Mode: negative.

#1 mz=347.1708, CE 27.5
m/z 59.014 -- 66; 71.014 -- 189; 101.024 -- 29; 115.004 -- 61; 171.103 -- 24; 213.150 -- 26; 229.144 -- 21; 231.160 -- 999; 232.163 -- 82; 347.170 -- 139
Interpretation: Ion formula probably C16H27O8-.

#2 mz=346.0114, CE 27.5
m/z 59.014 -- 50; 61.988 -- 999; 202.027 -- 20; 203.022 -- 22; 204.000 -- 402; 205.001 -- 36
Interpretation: Unassigned.

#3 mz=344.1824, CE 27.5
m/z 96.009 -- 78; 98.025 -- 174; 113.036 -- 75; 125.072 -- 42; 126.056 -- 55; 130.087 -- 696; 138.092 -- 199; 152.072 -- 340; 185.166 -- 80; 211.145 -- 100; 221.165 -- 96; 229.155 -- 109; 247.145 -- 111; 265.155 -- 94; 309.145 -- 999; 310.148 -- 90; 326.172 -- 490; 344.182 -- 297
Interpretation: Ion C15H26N3O6-, likely [M-H]- of C15H27N3O6; structure open.

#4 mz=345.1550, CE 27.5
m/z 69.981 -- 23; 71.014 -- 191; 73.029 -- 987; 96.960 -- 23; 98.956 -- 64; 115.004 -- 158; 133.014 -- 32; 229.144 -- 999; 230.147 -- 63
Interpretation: Fragments with one fitting formula: 115.004 C4H3O4-, 73.029 C3H5O2-, 71.014 C3H3O2-.

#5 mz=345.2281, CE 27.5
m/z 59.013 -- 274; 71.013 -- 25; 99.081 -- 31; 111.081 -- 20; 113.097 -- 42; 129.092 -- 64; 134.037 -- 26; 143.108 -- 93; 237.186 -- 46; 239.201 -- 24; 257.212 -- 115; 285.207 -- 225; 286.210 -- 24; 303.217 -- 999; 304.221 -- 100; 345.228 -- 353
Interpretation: Ion formula C18H33O6-; adduct and structure open.

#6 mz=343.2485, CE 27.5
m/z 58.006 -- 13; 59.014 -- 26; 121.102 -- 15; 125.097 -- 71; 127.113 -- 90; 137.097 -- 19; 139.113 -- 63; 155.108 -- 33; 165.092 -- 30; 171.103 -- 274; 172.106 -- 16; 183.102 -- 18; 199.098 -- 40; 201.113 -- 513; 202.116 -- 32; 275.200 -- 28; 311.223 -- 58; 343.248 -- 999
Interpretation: Ion C19H35O5-, likely [M-H]- of C19H36O5; structure open. Class: Fatty Acyls. (p = 0.99).
Ranked candidates for C19H36O5 [M-H]-: CCCCCC=CC(OC)C(O)C(O)CCCCCCCC(=O)O (in silico), p=6%; not listed, p=94%
Assigned peaks: m/z 343.248 C19H35O5- (precursor); m/z 311.223 C18H31O4-; m/z 201.113 C10H17O4-; m/z 199.098 C10H15O4-; m/z 171.103 C9H15O3-; m/z 165.092 C10H13O2-; m/z 155.108 C9H15O2-; m/z 139.113 C9H15O-; m/z 127.113 C8H15O-; m/z 125.097 C8H13O-; m/z 59.014 C2H3O2-

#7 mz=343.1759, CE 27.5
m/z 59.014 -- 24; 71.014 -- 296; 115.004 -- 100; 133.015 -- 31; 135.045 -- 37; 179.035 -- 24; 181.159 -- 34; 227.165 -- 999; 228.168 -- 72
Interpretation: Ion formula probably C17H27O7-. (p = 0.80).
Assigned peaks: m/z 227.165 C13H23O3-; m/z 115.004 C4H3O4-; m/z 71.014 C3H3O2-

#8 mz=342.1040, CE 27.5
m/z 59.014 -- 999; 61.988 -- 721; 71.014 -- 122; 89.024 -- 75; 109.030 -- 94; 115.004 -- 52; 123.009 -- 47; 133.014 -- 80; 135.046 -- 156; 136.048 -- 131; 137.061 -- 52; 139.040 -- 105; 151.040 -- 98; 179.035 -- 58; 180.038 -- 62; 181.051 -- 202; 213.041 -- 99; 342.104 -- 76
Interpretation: Ion formula probably C11H20NO11-. (p = 0.57).
Assigned peaks: m/z 342.104 C11H20NO11- (precursor); m/z 213.041 C9H9O6-; m/z 181.051 C9H9O4-; m/z 179.035 C9H7O4-; m/z 151.040 C8H7O3-; m/z 139.040 C7H7O3-; m/z 137.061 C8H9O2-; m/z 135.046 C8H7O2-; m/z 133.014 C4H5O5-; m/z 115.004 C4H3O4-; m/z 109.030 C6H5O2-; m/z 89.024 C3H5O3-; m/z 71.014 C3H3O2-; m/z 59.014 C2H3O2-

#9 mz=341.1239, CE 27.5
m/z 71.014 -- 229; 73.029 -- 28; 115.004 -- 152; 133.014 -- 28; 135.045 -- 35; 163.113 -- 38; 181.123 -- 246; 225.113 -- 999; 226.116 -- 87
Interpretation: Fragments with one fitting formula: 115.004 C4H3O4-, 71.014 C3H3O2-.

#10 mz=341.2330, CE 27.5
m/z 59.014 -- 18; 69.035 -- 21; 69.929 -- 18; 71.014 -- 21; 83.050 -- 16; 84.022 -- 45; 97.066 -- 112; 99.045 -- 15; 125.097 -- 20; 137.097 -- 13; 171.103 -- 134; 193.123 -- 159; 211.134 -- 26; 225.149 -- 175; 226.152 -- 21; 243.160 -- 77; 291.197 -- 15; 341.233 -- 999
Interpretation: Tentatively the lipid FA 18:2;O3 methyl ester (C19H34O5, [M-H]-). (p = 0.57).
Assigned peaks: m/z 341.233 C19H33O5- (precursor); m/z 291.197 C18H27O3-; m/z 243.160 C13H23O4-; m/z 225.149 C13H21O3-; m/z 193.123 C12H17O2-; m/z 171.103 C9H15O3-; m/z 137.097 C9H13O-; m/z 125.097 C8H13O-; m/z 99.045 C5H7O2-; m/z 97.066 C6H9O-; m/z 83.050 C5H7O-; m/z 71.014 C3H3O2-; m/z 69.035 C4H5O-; m/z 59.014 C2H3O2-

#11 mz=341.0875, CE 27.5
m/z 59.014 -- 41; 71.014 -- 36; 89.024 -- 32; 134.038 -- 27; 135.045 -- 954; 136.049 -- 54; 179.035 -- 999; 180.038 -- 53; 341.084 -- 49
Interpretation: [M-H]- of C15H18O9; probably Caffeic acid 3-glucoside, O=C(O)C=Cc1ccc(O)c(OC2OC(CO)C(O)C(O)C2O)c1 or a near isomer. Class: Organooxygen compounds. (p = 0.87).
Ranked candidates for C15H18O9 [M-H]-: Glucocaffeic acid, O=C(O)C=Cc1ccc(OC2OC(CO)C(O)C(O)C2O)c(O)c1, p=10%; Caffeic acid hexoside, O=C(C=Cc1ccc(O)c(O)c1)OC1OC(CO)C(O)C(O)C1O, p=10%; Caffeic acid 3-glucoside, O=C(O)C=Cc1ccc(O)c(OC2OC(CO)C(O)C(O)C2O)c1, p=6%; not listed, p=74%
Assigned peaks: m/z 179.035 C9H7O4-; m/z 135.045 C8H7O2-; m/z 59.014 C2H3O2-

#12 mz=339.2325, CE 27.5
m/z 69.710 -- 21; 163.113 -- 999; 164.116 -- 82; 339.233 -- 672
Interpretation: [M-H]- of C23H32O2, probably 2,2`-Methylenebis(6-tert-butyl-p-cresol), Cc1cc(Cc2cc(C)cc(C(C)(C)C)c2O)c(O)c(C(C)(C)C)c1. Class: Benzene and substituted derivatives. (p = 0.88).
Ranked candidates for C23H32O2 [M-H]-: 2,2`-Methylenebis(6-tert-butyl-p-cresol), Cc1cc(Cc2cc(C)cc(C(C)(C)C)c2O)c(O)c(C(C)(C)C)c1, p=88%; not listed, p=12%
Assigned peaks: m/z 339.233 C23H31O2- (precursor); m/z 163.113 C11H15O-

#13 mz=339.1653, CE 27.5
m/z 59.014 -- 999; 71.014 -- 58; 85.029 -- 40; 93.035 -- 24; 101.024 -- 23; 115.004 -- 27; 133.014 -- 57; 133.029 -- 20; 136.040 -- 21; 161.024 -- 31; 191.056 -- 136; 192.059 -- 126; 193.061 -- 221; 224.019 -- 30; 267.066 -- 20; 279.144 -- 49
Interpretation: Ion C14H27O9-, likely [M+CH3COO]- of C12H24O7; structure open. (p = 0.87).
Assigned peaks: m/z 191.056 C7H11O6-; m/z 133.014 C4H5O5-; m/z 85.029 C4H5O2-; m/z 71.014 C3H3O2-; m/z 59.014 C2H3O2-

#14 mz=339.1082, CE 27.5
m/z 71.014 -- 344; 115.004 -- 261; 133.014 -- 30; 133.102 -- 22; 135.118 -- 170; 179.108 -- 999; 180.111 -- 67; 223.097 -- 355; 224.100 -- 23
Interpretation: Ion formula probably C16H19O8-. (p = 0.89).
Assigned peaks: m/z 179.108 C11H15O2-; m/z 135.118 C10H15-; m/z 115.004 C4H3O4-; m/z 71.014 C3H3O2-

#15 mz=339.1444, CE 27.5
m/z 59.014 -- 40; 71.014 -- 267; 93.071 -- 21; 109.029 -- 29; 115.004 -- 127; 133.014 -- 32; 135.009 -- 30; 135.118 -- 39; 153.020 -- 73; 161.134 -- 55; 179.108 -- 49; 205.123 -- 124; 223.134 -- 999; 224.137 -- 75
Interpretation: Ion C17H23O7-, likely [M-H]- of C17H24O7; structure open.

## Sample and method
Study organism: Solanum nigrum
Acquired on: Q Exactive
Title: Reference metabolome of Solanum nigrum, several tissues, redundant spectra removed
